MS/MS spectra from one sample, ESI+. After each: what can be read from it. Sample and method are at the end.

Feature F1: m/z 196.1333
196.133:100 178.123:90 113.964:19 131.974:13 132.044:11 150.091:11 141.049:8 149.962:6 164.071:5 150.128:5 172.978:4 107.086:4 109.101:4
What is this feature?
Losses from the precursor: H2O to 178.123, C2H6O to 150.091. Main product ions: 178.123 C11H16NO+, 150.128 C10H16N+, 150.091 C9H12NO+. Ion formula probably C11H18NO2+. Elutes at 6.0 min.

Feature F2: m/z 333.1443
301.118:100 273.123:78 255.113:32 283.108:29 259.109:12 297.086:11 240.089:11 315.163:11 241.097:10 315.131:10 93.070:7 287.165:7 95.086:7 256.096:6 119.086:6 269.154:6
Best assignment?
Losses from the precursor: CH4O to 301.118, C2H4O2 to 273.123. Assigned ions: 301.118 C16H17N2O4+, 273.123 C15H17N2O3+. Ion C17H21N2O5+, likely [M+H]+ of C17H20N2O5; structure open. Elutes at 6.2 min.

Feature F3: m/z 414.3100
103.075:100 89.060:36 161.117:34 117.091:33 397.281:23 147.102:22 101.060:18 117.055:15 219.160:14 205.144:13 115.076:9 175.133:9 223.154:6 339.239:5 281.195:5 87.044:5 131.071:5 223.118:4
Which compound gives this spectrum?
Fragments with one fitting formula: 161.117 C8H17O3+, 147.102 C7H15O3+, 117.091 C6H13O2+, 117.055 C5H9O3+, 115.076 C6H11O2+, 103.075 C5H11O2+, 101.060 C5H9O2+, 89.060 C4H9O2+. Often a marker: 89.060 (polyethylene glycol unit); isomers are possible. No formula scored well. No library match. Elutes at 5.7 min.

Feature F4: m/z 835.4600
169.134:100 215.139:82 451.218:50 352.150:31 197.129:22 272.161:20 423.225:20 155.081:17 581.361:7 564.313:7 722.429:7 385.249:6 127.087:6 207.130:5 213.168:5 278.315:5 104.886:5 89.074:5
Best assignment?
Tentatively Arylomycin A5, CC(C)CCCCCCCCCCC(=O)N(C)C(CO)C(=O)NC(C)C(=O)NCC(=O)N(C)C1C(=O)NC(C)C(=O)NC(C(=O)O)Cc2ccc(O)c(c2)-c2cc1ccc2O or a related isomer (C44H64N6O11, [M+H-H2O]+). Elutes at 5.8 min.

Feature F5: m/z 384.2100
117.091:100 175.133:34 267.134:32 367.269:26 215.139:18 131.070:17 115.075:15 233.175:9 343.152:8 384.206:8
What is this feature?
Fragments with one fitting formula: 131.070 C6H11O3+, 117.091 C6H13O2+, 115.075 C6H11O2+. No formula scored well. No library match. Elutes at 6.4 min.

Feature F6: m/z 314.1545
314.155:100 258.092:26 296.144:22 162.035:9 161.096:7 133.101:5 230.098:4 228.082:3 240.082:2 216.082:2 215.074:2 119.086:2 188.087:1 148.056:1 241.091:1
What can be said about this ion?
Losses from the precursor: H2O to 296.144, C4H8 to 258.092. Fragments with one fitting formula: 133.101 C10H13+, 119.086 C9H11+. No formula scored well. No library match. Elutes at 6.0 min.

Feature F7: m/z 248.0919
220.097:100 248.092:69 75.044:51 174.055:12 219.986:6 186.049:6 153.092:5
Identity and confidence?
Losses from the precursor: CO to 220.097. Assigned ions: 220.097 C12H14NO3+, 75.044 C3H7O2+. Ion C13H14NO4+, likely [M+H]+ of C13H13NO4; structure open. Elutes at 5.3 min.
Possible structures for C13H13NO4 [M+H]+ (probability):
0.13 COC(OC)c1cc(C(=O)O)nc2ccccc12 (in silico)
0.87 something else

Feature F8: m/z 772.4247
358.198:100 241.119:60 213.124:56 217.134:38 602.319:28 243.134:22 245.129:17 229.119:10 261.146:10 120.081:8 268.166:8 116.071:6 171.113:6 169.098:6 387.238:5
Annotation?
Fragments with one fitting formula: 171.113 C8H15N2O2+, 169.098 C8H13N2O2+, 120.081 C8H10N+, 116.071 C5H10NO2+. No formula scored well. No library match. Elutes at 5.6 min.

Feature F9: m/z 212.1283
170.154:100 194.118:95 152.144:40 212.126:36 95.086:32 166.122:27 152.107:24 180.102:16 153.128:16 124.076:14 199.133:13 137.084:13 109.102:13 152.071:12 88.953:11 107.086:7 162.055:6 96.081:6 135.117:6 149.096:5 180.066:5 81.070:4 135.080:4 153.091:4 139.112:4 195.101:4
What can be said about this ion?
Losses from the precursor: H2O to 194.118, CH4O to 180.102, CH2O2 to 166.122, C2H4O2 to 152.107. Peaks explained: 194.118 C11H16NO2+, 166.122 C10H16NO+, 152.107 C9H14NO+, 95.086 C7H11+. The ion is C11H18NO3+. Elutes at 5.5 min.

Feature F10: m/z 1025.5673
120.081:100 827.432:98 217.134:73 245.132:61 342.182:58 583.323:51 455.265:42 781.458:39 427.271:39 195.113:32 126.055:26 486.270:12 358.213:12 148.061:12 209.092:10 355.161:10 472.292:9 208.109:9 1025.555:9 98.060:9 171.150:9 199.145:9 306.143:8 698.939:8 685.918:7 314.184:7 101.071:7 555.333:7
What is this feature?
Fragment formulas: 427.271 C24H35N4O3+, 342.182 C19H24N3O3+, 217.134 C13H17N2O+, 120.081 C8H10N+. Ion formula probably C50H77N10O13+. Elutes at 5.5 min.

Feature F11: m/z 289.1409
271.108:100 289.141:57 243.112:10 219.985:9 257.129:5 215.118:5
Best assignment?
The ion is C15H22NaO4+. Another ion of the same compound would help confirm this. Much of the strong signal is not assigned to this ion. Elutes at 5.7 min.

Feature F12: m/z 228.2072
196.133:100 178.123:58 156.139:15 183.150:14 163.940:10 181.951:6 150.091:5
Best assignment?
Losses from the precursor: C2H7N to 183.150. Ion formula probably C12H26N3O+. A better scan would help confirm this. Much of the strong signal is not assigned to this ion. Elutes at 5.9 min.

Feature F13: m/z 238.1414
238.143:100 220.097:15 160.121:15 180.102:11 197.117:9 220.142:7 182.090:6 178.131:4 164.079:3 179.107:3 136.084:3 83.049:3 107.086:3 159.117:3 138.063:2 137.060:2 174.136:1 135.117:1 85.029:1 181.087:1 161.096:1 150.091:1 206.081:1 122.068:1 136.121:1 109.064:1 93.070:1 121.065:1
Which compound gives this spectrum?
Fragments with one fitting formula: 85.029 C4H5O2+, 83.049 C5H7O+. No formula scored well. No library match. Elutes at 6.4 min.

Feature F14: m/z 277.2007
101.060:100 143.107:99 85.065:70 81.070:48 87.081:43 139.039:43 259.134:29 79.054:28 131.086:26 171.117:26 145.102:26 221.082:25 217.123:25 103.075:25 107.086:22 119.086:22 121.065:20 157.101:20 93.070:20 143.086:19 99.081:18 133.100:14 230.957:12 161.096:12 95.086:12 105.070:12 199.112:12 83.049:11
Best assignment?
Tentative formulas, best first: C14H29O5+, score 0.61. Top candidate: [M+H]+ of C14H28O5. Under C14H29O5+: assigned ions: 143.107 C8H15O2+, 101.060 C5H9O2+, 87.081 C5H11O+, 85.065 C5H9O+, 81.070 C6H9+, 79.054 C6H7+. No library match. Elutes at 6.5 min.

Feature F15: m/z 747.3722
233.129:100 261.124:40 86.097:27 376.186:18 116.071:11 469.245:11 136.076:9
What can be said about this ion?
Fragment formulas: 261.124 C14H17N2O3+, 233.129 C13H17N2O2+. Ion C39H51N6O9+, likely [M+H]+ of C39H50N6O9; structure open. Elutes at 6.5 min.

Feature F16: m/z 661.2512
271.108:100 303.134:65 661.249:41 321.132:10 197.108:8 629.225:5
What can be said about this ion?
Tentative formulas, best first: C34H37N4O10+, score 0.09. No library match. Elutes at 6.0 min.

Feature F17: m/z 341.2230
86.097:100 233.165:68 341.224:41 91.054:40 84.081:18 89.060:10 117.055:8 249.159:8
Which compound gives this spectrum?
Peaks explained: 233.165 C14H21N2O+, 91.054 C7H7+, 86.097 C5H12N+. Ion C21H29N2O2+, likely [M+H]+ of C21H28N2O2; structure open. Elutes at 5.3 min.

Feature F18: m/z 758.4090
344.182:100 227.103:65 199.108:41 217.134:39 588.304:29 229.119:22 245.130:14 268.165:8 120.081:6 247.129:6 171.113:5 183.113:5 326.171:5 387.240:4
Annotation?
Main product ions: 588.304 C29H42N5O8+, 227.103 C10H15N2O4+, 217.134 C13H17N2O+, 199.108 C9H15N2O3+. Ion C37H56N7O10+, likely [M+H]+ of C37H55N7O10; structure open. Likely class: Carboxylic acids and derivatives. Elutes at 5.2 min.
Possible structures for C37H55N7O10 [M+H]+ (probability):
0.22 CC(NC(=O)C(N)C(C)C)C(=O)N1CCCC1C(=O)NC(Cc1ccccc1)C(=O)N1CCCC1C(=O)NC(CCC(=O)O)C(=O)NC(C(=O)O)C(C)C (in silico)
0.78 something else

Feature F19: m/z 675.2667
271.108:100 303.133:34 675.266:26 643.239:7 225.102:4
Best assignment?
Tentative formulas, best first: C35H39N4O10+, score 0.15. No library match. Elutes at 6.4 min.

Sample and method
Sample origin: Pseudo-nitzschia delicatissima
Instrument: Q-Exactive
Material: culture dissolved organic matter
Extract: unfiltered
Project: Pseudonitzschia Metabolomes
